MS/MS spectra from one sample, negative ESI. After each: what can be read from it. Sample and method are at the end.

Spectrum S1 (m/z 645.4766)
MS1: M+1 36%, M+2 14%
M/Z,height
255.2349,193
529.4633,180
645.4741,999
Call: Ion formula probably C36H69O7S-. This scan alone may not settle the call. Observed at 10.5 min.

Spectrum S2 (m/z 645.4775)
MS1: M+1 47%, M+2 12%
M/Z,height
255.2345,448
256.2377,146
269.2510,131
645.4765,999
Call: Ion formula probably C36H69O7S-. This scan alone may not settle the call. Observed at 10.6 min.

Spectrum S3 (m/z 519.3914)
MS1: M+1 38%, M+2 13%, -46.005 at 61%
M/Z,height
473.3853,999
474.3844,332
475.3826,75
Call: Ion formula probably C28H55O8-. Observed at 10.6 min.
Assigned peaks: m/z 473.3853 C27H53O6-

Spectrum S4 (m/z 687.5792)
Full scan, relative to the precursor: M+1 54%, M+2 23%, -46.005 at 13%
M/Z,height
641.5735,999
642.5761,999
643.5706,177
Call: Likely inorganic or metal-containing ion. Observed at 10.6 min.

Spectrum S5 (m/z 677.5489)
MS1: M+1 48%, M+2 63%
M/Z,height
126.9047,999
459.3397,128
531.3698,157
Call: Likely inorganic or metal-containing ion. This scan alone may not settle the call. Observed at 10.6 min.

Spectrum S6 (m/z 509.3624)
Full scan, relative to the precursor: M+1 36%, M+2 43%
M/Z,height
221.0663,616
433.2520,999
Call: Ion formula probably C33H49O4-. This scan alone may not settle the call. Much of the strong signal is not assigned to this ion. Observed at 10.6 min.

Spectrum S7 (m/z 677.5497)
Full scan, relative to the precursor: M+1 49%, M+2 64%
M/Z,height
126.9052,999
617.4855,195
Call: Likely inorganic or metal-containing ion. This scan alone may not settle the call. Observed at 10.6 min.

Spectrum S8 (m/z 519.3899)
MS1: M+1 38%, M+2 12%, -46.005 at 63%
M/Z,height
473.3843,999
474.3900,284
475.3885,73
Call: Ion formula probably C28H55O8-. Observed at 10.7 min.
Assigned peaks: m/z 473.3843 C27H53O6-

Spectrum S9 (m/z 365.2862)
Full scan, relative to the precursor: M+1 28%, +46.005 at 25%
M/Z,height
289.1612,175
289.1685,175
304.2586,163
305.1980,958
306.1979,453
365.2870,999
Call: Ion formula probably C26H37O-. Another ion of the same compound would help confirm this. Observed at 10.7 min.

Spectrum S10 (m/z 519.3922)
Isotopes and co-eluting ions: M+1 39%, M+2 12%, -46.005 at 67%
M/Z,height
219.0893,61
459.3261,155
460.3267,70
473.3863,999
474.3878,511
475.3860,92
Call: Ion formula probably C28H55O8-. This scan alone may not settle the call. Observed at 10.7 min.
Assigned peaks: m/z 473.3863 C27H53O6-

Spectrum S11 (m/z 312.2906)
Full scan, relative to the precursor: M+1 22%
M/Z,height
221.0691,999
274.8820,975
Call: Ion formula probably C19H38NO2-. This scan alone may not settle the call. Much of the strong signal is not assigned to this ion. Observed at 10.8 min.

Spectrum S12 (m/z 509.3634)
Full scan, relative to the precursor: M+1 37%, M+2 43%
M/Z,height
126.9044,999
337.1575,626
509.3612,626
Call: Ion formula probably C33H49O4-. This scan alone may not settle the call. Much of the strong signal is not assigned to this ion. Observed at 10.8 min.

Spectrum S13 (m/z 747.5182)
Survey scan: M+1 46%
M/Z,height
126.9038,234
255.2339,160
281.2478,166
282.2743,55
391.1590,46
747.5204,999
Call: Ion formula probably C40H76O10P-. Observed at 10.8 min.

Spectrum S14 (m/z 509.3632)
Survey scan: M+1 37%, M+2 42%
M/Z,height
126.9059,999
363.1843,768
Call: Ion formula probably C33H49O4-. This scan alone may not settle the call. Much of the strong signal is not assigned to this ion. Observed at 10.8 min.

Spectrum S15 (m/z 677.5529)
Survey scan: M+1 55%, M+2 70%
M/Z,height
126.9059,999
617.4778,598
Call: Likely inorganic or metal-containing ion. This scan alone may not settle the call. Observed at 10.8 min.

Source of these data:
Source: Asparagopsis taxiformis
Instrument: Bruker timsTOF
Time: Fall
Material: gametophyte thalli
Sampling year: 2022
Extract: crude extract
Run details: chromatography: Reversed phase; Phenomenex Kinetex C18 (50 x 2.1mm,1.7um); site: Bat galim
Project: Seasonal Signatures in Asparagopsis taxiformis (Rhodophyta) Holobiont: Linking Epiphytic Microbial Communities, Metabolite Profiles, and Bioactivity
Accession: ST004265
